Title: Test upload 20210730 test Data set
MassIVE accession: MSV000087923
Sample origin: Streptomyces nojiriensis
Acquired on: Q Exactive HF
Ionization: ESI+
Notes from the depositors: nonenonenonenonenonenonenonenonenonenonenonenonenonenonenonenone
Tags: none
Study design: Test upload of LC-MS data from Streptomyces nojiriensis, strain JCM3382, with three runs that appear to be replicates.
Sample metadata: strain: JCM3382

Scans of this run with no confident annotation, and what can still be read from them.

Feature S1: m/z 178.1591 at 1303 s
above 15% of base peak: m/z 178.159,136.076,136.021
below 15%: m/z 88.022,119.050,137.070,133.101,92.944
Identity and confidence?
Losses from the precursor: C2H7N to 133.101. Fragments with one fitting formula: 133.101 C10H13+. No formula scored well. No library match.

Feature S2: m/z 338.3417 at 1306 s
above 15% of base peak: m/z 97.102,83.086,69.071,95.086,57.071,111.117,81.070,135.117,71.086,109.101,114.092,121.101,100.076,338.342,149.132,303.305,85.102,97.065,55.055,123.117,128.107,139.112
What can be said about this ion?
Ion C22H44NO+, likely [M+H]+ of C22H43NO; structure open. Likely class: Fatty Acyls.
Peak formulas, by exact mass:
- 338.342: C22H44NO+ (precursor)
- 303.305: C22H39+ (H2O + NH3 lost)
- 149.132: C11H17+
- 139.112: C9H15O+
- 135.117: C10H15+
- 128.107: C7H14NO+
- 123.117: C9H15+
- 121.101: C9H13+
- 114.092: C6H12NO+
- 111.117: C8H15+
- 109.101: C8H13+
- 100.076: C5H10NO+
- 97.102: C7H13+
- 97.065: C6H9O+
- 95.086: C7H11+
- 85.102: C6H13+
- 83.086: C6H11+
- 81.070: C6H9+
- 71.086: C5H11+
- 69.071: C5H9+
- 57.071: C4H9+
- 55.055: C4H7+

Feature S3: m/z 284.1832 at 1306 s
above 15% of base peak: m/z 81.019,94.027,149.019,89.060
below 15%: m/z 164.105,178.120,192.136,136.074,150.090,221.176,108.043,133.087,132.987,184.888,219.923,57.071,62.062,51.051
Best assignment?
Fragments with one fitting formula: 133.087 C6H13O3+, 89.060 C4H9O2+. Tentative formulas, best first: C13H27NNaO4+ (65% of fragment height). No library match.

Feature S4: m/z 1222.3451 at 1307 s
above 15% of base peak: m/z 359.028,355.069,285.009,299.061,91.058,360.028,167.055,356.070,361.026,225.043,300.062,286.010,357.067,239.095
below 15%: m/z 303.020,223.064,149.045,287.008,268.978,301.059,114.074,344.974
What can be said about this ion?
Likely siloxane background ion.

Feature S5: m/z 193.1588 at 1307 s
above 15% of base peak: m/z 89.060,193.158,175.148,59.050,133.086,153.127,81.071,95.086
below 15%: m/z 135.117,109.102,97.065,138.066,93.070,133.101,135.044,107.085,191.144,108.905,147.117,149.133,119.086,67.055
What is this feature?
Tentative composition C13H21O+. The call may need more than this one scan.
Peak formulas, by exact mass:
- 193.158: C13H21O+ (precursor)
- 175.148: C13H19+ (H2O lost)
- 153.127: C10H17O+ (C3H4 lost)
- 149.133: C11H17+ (C2H4O lost)
- 147.117: C11H15+ (C2H6O lost)
- 135.117: C10H15+ (C3H6O lost)
- 133.101: C10H13+ (C3H8O lost)
- 119.086: C9H11+ (C4H10O lost)
- 109.102: C8H13+ (C5H8O lost)
- 107.085: C8H11+ (C5H10O lost)
- 97.065: C6H9O+ (C7H12 lost)
- 95.086: C7H11+ (C6H10O lost)
- 93.070: C7H9+
- 81.071: C6H9+
- 67.055: C5H7+
- 59.050: C3H7O+

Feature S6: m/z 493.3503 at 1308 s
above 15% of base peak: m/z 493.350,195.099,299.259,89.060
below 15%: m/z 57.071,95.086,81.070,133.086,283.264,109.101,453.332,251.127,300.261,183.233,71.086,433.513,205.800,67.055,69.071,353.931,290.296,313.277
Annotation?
Tentative composition C27H50NaO6+.
Peak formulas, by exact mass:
- 493.350: C27H50NaO6+ (precursor)
- 299.259: C18H35O3+
- 283.264: C18H35O2+
- 251.127: C14H19O4+
- 195.099: C9H16NaO3+
- 109.101: C8H13+
- 95.086: C7H11+
- 81.070: C6H9+
- 71.086: C5H11+
- 69.071: C5H9+
- 67.055: C5H7+
- 57.071: C4H9+

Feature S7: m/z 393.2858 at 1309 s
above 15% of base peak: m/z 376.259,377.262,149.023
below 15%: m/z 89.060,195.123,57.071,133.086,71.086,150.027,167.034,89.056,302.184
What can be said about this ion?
Tentative composition C21H37N4O3+.

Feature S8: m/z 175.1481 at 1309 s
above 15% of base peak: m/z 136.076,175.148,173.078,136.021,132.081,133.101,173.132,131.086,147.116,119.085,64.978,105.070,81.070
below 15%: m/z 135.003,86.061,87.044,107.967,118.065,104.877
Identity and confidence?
Tentative composition C13H19+. The call may need more than this one scan.

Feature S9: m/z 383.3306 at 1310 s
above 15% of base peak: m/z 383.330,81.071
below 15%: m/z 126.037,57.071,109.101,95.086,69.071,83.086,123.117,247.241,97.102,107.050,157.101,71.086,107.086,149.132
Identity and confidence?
Tentatively 3,5-cholestadien-7-one, CC(C)CCCC(C)C1CCC2C3C(=O)C=C4C=CCCC4(C)C3CCC12C or a related isomer (C27H42O, [M+H]+). Likely class: Steroids and steroid derivatives.
Structure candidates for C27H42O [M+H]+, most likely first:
- 0.23 3,5-cholestadien-7-one, CC(C)CCCC(C)C1CCC2C3C(=O)C=C4C=CCCC4(C)C3CCC12C
- 0.20 CC(C)CCCC(C)C1CCC2C3=CC=C4CC(=O)CCC4(C)C3CCC21C
- 0.06 CC(C)CCCC(C)C1CCC2C3=CC(=O)C4CC=CCC4(C)C3CCC21C
- 0.51 other
Peak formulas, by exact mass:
- 383.330: C27H43O+ (precursor)
- 157.101: C12H13+
- 149.132: C11H17+
- 123.117: C9H15+
- 109.101: C8H13+
- 107.086: C8H11+
- 107.050: C7H7O+
- 97.102: C7H13+
- 95.086: C7H11+
- 83.086: C6H11+
- 81.071: C6H9+
- 71.086: C5H11+
- 69.071: C5H9+
- 57.071: C4H9+

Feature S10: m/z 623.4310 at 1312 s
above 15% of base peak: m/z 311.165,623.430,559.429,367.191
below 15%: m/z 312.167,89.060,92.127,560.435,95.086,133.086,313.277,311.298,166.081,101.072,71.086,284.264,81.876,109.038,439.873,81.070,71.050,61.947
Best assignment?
Fragments with one fitting formula: 133.086 C6H13O3+, 95.086 C7H11+, 89.060 C4H9O2+, 81.070 C6H9+, 71.086 C5H11+. No formula scored well. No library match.

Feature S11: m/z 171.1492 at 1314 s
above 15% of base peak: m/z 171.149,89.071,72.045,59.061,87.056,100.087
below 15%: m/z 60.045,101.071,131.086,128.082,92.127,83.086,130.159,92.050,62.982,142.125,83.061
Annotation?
Ion C9H19N2O+, likely [M+H]+ of C9H18N2O; structure open.
Peak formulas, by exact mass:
- 171.149: C9H19N2O+ (precursor)
- 101.071: C4H9N2O+ (C5H10 lost)
- 92.050: C6H6N+ (C3H13NO lost)
- 89.071: C3H9N2O+ (C6H10 lost)
- 87.056: C3H7N2O+ (C6H12 lost)
- 83.086: C6H11+ (C3H8N2O lost)
- 83.061: C4H7N2+ (C5H12O lost)
- 72.045: C3H6NO+ (C6H13N lost)
- 60.045: C2H6NO+
- 59.061: C2H7N2+

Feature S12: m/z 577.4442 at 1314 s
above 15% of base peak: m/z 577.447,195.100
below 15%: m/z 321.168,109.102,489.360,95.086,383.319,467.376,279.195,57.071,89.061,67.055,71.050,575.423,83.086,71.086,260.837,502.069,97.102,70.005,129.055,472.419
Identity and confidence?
Tentative composition C33H62NaO6+.
Peak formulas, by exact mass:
- 577.447: C33H62NaO6+ (precursor)
- 321.168: C16H26NaO5+
- 195.100: C9H16NaO3+
- 129.055: C6H9O3+
- 109.102: C8H13+
- 97.102: C7H13+
- 95.086: C7H11+
- 83.086: C6H11+
- 71.086: C5H11+
- 71.050: C4H7O+
- 67.055: C5H7+
- 57.071: C4H9+

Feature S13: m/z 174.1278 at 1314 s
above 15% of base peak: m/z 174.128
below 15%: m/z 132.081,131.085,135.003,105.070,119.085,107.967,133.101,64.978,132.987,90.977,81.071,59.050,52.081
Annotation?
Tentative composition C12H16N+.
Peak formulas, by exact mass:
- 174.128: C12H16N+ (precursor)
- 133.101: C10H13+ (C2H3N lost)
- 132.081: C9H10N+ (C3H6 lost)
- 131.085: C10H11+ (C2H5N lost)
- 119.085: C9H11+ (C3H5N lost)
- 105.070: C8H9+ (C4H7N lost)
- 81.071: C6H9+ (C6H7N lost)

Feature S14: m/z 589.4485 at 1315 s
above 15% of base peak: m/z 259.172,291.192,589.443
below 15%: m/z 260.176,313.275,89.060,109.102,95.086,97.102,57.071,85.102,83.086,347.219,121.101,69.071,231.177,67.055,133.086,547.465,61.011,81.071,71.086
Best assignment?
Fragments with one fitting formula: 133.086 C6H13O3+, 121.101 C9H13+, 109.102 C8H13+, 97.102 C7H13+, 95.086 C7H11+, 89.060 C4H9O2+, 83.086 C6H11+. No formula scored well. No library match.

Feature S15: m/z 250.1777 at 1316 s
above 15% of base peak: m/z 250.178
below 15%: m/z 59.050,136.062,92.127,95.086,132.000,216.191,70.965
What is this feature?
Tentatively 13-aminotridec-8-enoic acid, NCCCCC=CCCCCCCC(=O)O or a related isomer (C13H25NO2, [M+Na]+). Likely class: Fatty Acyls. This ion alone may not settle the call.
Peak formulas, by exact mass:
- 250.178: C13H25NNaO2+ (precursor)
- 95.086: C7H11+
- 59.050: C3H7O+

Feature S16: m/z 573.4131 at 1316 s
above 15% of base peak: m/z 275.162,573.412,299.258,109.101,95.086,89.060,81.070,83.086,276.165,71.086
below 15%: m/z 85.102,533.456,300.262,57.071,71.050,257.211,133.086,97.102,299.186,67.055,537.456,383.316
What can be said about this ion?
Fragments with one fitting formula: 133.086 C6H13O3+, 109.101 C8H13+, 97.102 C7H13+, 95.086 C7H11+, 89.060 C4H9O2+, 85.102 C6H13+, 81.070 C6H9+, 71.086 C5H11+. No formula scored well. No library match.

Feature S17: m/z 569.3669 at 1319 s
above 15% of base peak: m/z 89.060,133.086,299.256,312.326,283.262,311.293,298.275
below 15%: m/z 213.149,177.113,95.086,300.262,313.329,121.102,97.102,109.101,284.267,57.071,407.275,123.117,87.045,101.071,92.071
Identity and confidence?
Fragments with one fitting formula: 133.086 C6H13O3+, 123.117 C9H15+, 121.102 C9H13+, 109.101 C8H13+, 101.071 C4H9N2O+, 97.102 C7H13+, 95.086 C7H11+, 92.071 C3H10NO2+, 89.060 C4H9O2+, 87.045 C4H7O2+. No formula scored well. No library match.

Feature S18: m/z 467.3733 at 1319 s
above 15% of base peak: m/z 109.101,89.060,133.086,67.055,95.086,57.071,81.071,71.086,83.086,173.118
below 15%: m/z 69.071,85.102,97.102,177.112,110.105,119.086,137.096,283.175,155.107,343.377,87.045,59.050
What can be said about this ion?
Tentative composition C28H51O5+.
Peak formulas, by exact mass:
- 173.118: C9H17O3+
- 155.107: C9H15O2+
- 137.096: C9H13O+
- 119.086: C9H11+
- 109.101: C8H13+
- 97.102: C7H13+
- 95.086: C7H11+
- 87.045: C4H7O2+
- 85.102: C6H13+
- 83.086: C6H11+
- 81.071: C6H9+
- 71.086: C5H11+
- 69.071: C5H9+
- 67.055: C5H7+
- 59.050: C3H7O+
- 57.071: C4H9+

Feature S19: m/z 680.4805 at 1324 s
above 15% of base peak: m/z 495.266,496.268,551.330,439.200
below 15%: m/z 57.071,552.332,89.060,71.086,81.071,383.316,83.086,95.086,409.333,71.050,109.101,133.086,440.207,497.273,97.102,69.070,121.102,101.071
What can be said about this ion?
Tentatively Tris(2,4-di-tert-butylphenyl)phosphate, CC(C)(C)c1ccc(OP(=O)(Oc2ccc(C(C)(C)C)cc2C(C)(C)C)Oc2ccc(C(C)(C)C)cc2C(C)(C)C)c(C(C)(C)C)c1 or a related isomer (C42H63O4P, [M+NH4]+).
Structure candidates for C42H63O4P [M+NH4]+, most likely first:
- 0.10 Tris(2,4-di-tert-butylphenyl)phosphate, CC(C)(C)c1ccc(OP(=O)(Oc2ccc(C(C)(C)C)cc2C(C)(C)C)Oc2ccc(C(C)(C)C)cc2C(C)(C)C)c(C(C)(C)C)c1
- 0.03 tris(3,5-ditert-butylphenyl) phosphate, CC(C)(C)c1cc(OP(=O)(Oc2cc(C(C)(C)C)cc(C(C)(C)C)c2)Oc2cc(C(C)(C)C)cc(C(C)(C)C)c2)cc(C(C)(C)C)c1
- 0.87 other
Peak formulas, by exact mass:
- 551.330: C34H48O4P+
- 495.266: C30H40O4P+
- 121.102: C9H13+
- 109.101: C8H13+
- 97.102: C7H13+
- 95.086: C7H11+
- 83.086: C6H11+
- 81.071: C6H9+
- 71.086: C5H11+
- 71.050: C4H7O+
- 69.070: C5H9+
- 57.071: C4H9+

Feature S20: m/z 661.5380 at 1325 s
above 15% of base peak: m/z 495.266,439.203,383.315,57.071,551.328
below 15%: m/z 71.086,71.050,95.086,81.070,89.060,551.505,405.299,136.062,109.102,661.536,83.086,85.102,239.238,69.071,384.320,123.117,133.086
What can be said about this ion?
Ion formula C39H74NaO6+; adduct and structure open. Much of the strong signal is not assigned to this ion.

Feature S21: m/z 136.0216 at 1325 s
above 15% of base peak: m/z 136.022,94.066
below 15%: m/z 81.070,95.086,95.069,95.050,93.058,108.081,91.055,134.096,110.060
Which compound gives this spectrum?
Tentative composition C7H6NS+. The call may need more than this one scan.

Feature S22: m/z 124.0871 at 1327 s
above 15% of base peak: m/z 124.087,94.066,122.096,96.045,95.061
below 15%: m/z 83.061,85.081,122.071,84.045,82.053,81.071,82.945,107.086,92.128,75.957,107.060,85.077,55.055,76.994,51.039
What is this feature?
Ion formula C6H10N3+; adduct and structure open.
